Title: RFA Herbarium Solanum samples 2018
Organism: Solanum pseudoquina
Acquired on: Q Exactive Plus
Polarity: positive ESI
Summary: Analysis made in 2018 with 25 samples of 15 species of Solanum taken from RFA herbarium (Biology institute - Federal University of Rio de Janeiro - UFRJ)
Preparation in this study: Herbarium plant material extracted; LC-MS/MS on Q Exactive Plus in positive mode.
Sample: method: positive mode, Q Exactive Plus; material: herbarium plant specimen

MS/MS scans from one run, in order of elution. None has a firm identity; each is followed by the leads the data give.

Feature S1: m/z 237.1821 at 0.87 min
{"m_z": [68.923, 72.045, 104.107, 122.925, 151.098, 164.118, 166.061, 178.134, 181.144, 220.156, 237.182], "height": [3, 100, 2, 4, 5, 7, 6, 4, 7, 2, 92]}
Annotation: Small ions: 164.118 C9H14N3+, 151.098 C7H11N4+.

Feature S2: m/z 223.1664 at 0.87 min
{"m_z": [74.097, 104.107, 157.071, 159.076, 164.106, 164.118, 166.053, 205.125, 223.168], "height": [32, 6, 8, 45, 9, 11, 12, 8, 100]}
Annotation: Small ions: 164.118 C9H14N3+, 104.107 C5H14NO+, 74.097 C4H12N+.

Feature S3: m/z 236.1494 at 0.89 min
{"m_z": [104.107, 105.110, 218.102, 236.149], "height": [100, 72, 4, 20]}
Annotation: Ion formula probably C10H22NO5+.
Peak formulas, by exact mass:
  236.149 = C10H22NO5+ precursor
  104.107 = C5H14NO+

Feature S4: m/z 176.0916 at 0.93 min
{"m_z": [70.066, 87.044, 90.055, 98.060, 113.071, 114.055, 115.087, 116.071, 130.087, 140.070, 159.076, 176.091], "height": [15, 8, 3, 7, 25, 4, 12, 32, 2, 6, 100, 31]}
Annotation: Ion C7H14NO4+, likely [M+H]+ of C7H13NO4; structure open. Some main peaks are unassigned, so the spectrum may be mixed.

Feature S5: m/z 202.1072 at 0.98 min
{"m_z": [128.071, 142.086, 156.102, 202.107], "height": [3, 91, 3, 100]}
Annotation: Ion C9H16NO4+, likely [M+H]+ of C9H15NO4; structure open.
Peak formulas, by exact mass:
  202.107 = C9H16NO4+ precursor
  142.086 = C7H12NO2+

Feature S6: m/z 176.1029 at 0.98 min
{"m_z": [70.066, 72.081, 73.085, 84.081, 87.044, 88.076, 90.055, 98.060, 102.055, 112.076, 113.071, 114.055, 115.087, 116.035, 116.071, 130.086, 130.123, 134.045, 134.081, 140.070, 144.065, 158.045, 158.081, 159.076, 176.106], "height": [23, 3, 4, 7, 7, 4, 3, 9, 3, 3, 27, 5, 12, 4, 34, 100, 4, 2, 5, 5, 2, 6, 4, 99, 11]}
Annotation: [M+H]+ of C6H13N3O3, probably Citrulline, NC(=O)NCCCC(N)C(=O)O. Likely class: Carboxylic acids and derivatives.
Peak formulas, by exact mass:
  159.076 = C6H11N2O3+
  134.081 = C5H12NO3+
  116.071 = C5H10NO2+ (*CCCC(N)C(=O)O)
  115.087 = C5H11N2O+
  114.055 = C5H8NO2+
  113.071 = C5H9N2O+
  98.060 = C5H8NO+
  87.044 = C4H7O2+
  84.081 = C5H10N+
  70.066 = C4H8N+
Chance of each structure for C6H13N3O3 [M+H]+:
  Citrulline, NC(=O)NCCCC(N)C(=O)O: 0.81
  other: 0.19

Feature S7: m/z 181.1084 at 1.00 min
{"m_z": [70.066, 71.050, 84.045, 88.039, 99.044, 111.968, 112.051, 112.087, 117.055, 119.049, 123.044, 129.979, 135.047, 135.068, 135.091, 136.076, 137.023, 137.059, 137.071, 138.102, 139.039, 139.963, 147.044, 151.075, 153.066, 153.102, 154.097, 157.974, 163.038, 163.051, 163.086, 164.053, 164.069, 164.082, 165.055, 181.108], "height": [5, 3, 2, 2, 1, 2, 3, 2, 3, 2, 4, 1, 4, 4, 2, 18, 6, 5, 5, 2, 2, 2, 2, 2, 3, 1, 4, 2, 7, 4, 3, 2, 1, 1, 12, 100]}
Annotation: Ion formula probably C8H13N4O+.

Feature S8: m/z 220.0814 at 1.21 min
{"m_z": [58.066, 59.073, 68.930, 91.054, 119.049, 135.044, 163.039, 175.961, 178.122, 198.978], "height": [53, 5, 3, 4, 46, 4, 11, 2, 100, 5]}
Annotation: Ion formula probably C8H14NO6+. Another ion of the same compound would help confirm this. Some main peaks are unassigned, so the spectrum may be mixed.

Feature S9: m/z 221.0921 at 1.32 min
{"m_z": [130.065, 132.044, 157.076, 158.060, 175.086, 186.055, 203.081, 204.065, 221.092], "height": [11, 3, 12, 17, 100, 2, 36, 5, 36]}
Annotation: [M+H]+ of C11H12N2O3; best candidate, uncertain: Oxindolylalanine, NC(CC1C(=O)Nc2ccccc21)C(=O)O. Likely class: Indoles and derivatives.
Peak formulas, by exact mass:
  221.092 = C11H13N2O3+ precursor
  204.065 = C11H10NO3+
  203.081 = C11H11N2O2+
  175.086 = C10H11N2O+
  158.060 = C10H8NO+
  157.076 = C10H9N2+
  130.065 = C9H8N+
Chance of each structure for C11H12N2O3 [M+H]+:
  Oxindolylalanine, NC(CC1C(=O)Nc2ccccc21)C(=O)O: 0.63
  O=C(O)C1CC2c3ccccc3NOC2N1: 0.04
  2-(3-amino-2-oxo-3,4-dihydro-1H-quinolin-4-yl)acetic acid, NC1C(=O)Nc2ccccc2C1CC(=O)O: 0.04
  O=C(O)C1CC2(O)c3ccccc3NC2N1: 0.03
  other: 0.26

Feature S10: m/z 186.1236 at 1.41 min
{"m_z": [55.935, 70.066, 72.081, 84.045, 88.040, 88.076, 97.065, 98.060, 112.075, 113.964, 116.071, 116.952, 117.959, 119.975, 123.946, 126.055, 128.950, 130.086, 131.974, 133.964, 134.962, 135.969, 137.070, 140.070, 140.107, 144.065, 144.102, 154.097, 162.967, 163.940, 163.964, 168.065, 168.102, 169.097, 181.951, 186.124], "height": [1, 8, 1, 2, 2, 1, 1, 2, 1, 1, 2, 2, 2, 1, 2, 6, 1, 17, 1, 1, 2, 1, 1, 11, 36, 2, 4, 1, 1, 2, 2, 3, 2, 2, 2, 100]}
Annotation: Ion C8H16N3O2+, likely [M+H]+ of C8H15N3O2; structure open.
Peak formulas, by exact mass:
  186.124 = C8H16N3O2+ precursor
  169.097 = C8H13N2O2+
  144.102 = C7H14NO2+
  140.070 = C7H10NO2+
  130.086 = C6H12NO2+
  126.055 = C6H8NO2+
  116.071 = C5H10NO2+
  98.060 = C5H8NO+
  88.040 = C3H6NO2+
  84.045 = C4H6NO+
  70.066 = C4H8N+

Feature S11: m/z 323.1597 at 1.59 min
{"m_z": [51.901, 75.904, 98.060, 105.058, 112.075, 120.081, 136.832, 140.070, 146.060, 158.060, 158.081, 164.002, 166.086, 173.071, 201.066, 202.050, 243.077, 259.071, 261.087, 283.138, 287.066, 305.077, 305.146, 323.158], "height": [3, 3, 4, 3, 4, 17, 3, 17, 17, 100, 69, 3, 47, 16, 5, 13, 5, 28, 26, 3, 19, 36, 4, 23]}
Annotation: Ion formula probably C16H23N2O5+.
Peak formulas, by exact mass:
  323.158 = C16H23N2O5+ precursor
  261.087 = C13H13N2O4+
  243.077 = C13H11N2O3+
  173.071 = C10H9N2O+
  166.086 = C9H12NO2+
  158.081 = C7H12NO3+
  158.060 = C10H8NO+
  146.060 = C9H8NO+
  140.070 = C7H10NO2+
  120.081 = C8H10N+
  98.060 = C5H8NO+

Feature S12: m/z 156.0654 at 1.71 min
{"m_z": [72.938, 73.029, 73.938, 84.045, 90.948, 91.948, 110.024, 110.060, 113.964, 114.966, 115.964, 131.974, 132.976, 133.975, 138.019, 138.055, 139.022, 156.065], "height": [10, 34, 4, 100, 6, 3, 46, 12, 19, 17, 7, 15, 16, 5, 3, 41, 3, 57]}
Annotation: Ion formula probably C7H10NO3+. The call may need more than this one scan.
Peak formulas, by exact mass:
  156.065 = C7H10NO3+ precursor
  138.055 = C7H8NO2+
  110.060 = C6H8NO+
  110.024 = C5H4NO2+
  84.045 = C4H6NO+
  73.029 = C3H5O2+

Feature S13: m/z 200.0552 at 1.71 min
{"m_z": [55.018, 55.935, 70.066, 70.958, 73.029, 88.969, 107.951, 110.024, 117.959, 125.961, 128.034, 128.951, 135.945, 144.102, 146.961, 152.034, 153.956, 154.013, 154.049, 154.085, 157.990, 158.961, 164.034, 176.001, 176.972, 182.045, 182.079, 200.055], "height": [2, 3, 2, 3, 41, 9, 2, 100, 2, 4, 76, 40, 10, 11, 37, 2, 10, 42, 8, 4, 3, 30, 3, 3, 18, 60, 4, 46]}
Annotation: Ion C8H10NO5+, likely [M+H]+ of C8H9NO5; structure open.
Peak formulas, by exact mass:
  200.055 = C8H10NO5+ precursor
  182.045 = C8H8NO4+
  154.049 = C7H8NO3+
  154.013 = C6H4NO4+
  128.034 = C5H6NO3+
  110.024 = C5H4NO2+
  73.029 = C3H5O2+

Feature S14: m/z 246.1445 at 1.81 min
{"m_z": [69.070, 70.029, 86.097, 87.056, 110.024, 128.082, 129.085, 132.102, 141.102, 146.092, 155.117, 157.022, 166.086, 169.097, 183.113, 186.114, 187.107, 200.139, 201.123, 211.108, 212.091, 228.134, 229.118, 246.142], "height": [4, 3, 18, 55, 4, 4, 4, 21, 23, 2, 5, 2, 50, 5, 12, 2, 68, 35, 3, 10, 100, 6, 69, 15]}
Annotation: Ion C10H20N3O4+, likely [M+H]+ of C10H19N3O4; structure open. Likely class: Carboxylic acids and derivatives.
Peak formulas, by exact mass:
  229.118 = C10H17N2O4+
  228.134 = C10H18N3O3+
  211.108 = C10H15N2O3+
  200.139 = C9H18N3O2+
  187.107 = C8H15N2O3+
  183.113 = C9H15N2O2+
  169.097 = C8H13N2O2+
  166.086 = C9H12NO2+
  155.117 = C8H15N2O+
  141.102 = C7H13N2O+
  132.102 = C6H14NO2+
  87.056 = C3H7N2O+
  86.097 = C5H12N+
  69.070 = C5H9+

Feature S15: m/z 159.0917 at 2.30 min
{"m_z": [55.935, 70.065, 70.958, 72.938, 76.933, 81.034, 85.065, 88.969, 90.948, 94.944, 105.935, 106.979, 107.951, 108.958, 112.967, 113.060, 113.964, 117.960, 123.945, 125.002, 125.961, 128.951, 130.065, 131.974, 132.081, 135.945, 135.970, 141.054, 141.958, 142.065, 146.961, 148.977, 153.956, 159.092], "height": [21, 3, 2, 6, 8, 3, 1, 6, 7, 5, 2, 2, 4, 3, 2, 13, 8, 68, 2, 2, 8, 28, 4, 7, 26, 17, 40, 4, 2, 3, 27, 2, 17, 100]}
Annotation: Composition C10H11N2+; not identified further. Some main peaks are unassigned, so the spectrum may be mixed.

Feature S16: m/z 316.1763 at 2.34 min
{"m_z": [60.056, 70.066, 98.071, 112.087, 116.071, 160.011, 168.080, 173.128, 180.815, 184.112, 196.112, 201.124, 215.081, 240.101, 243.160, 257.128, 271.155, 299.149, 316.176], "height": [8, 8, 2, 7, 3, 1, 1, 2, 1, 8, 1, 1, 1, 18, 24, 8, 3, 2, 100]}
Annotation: Neutral losses: CH3NO to 271.155. Small ions: 116.071 C5H10NO2+, 112.087 C5H10N3+, 98.071 C4H8N3+.
